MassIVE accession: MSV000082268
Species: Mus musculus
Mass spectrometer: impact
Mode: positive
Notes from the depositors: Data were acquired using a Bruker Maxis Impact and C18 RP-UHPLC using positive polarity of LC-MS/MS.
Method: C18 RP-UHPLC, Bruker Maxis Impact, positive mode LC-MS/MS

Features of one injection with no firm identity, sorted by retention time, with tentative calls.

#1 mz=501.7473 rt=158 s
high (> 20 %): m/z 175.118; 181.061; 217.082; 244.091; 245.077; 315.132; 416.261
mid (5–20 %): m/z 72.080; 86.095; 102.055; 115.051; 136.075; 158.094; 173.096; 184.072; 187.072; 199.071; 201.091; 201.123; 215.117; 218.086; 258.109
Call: By mass alone: 136.075 C8H10NO+, 102.055 C4H8NO2+, 72.080 C4H10N+. No formula scored well. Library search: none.

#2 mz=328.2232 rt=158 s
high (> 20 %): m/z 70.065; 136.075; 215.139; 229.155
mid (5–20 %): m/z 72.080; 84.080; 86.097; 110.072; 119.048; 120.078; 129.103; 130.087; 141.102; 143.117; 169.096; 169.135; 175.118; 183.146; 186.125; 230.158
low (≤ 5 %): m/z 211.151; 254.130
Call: The ion is C16H30N3O4+.

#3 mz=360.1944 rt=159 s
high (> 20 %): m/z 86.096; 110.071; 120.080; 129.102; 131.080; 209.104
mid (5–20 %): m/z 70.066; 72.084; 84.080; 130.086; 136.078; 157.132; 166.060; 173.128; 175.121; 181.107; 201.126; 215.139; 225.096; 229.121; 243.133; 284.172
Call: By mass alone: 173.128 C8H17N2O2+, 131.080 C5H11N2O2+, 130.086 C6H12NO2+, 86.096 C5H12N+, 84.080 C5H10N+. Often a marker: 86.096 (leucine or isoleucine immonium), 84.080 (lysine or pipecolate immonium); isomers are possible. No formula scored well. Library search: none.

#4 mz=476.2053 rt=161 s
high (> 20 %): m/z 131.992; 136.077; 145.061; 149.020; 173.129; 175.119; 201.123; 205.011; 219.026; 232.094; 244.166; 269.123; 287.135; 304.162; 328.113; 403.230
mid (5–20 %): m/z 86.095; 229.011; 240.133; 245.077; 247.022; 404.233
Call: By mass alone: 145.061 C5H9N2O3+, 86.095 C5H12N+. Often a marker: 86.095 (leucine or isoleucine immonium); isomers are possible. No formula scored well. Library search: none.

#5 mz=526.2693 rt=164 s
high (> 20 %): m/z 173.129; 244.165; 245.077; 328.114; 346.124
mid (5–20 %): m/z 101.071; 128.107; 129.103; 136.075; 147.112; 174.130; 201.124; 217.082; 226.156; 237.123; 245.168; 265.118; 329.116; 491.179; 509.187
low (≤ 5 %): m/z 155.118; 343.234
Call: By mass alone: 147.112 C6H15N2O2+, 136.075 C8H10NO+, 128.107 C7H14NO+, 101.071 C4H9N2O+. Often a marker: 136.075 (tyrosine immonium); isomers are possible. No formula scored well. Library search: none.

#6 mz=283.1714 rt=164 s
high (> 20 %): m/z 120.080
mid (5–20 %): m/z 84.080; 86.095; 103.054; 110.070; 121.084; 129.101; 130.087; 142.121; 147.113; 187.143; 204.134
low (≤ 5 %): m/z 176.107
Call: No formula scored well. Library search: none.

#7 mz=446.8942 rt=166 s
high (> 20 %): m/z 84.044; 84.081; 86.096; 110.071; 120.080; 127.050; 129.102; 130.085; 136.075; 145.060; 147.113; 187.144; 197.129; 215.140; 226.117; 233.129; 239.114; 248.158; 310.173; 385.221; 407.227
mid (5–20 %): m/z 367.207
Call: By mass alone: 147.113 C6H15N2O2+, 145.060 C5H9N2O3+, 127.050 C5H7N2O2+, 110.071 C5H8N3+, 86.096 C5H12N+, 84.044 C4H6NO+. Often a marker: 110.071 (histidine immonium), 86.096 (leucine or isoleucine immonium), 84.044 (glutamate or glutamine fragment); isomers are possible. No formula scored well. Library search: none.

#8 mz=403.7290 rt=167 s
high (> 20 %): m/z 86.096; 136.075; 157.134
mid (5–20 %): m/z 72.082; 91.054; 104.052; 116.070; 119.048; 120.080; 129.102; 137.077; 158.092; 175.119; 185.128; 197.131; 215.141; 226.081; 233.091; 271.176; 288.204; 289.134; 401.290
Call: By mass alone: 158.092 C6H12N3O2+, 136.075 C8H10NO+, 116.070 C5H10NO2+, 91.054 C7H7+, 86.096 C5H12N+. Often a marker: 136.075 (tyrosine immonium), 86.096 (leucine or isoleucine immonium); isomers are possible. No formula scored well. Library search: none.
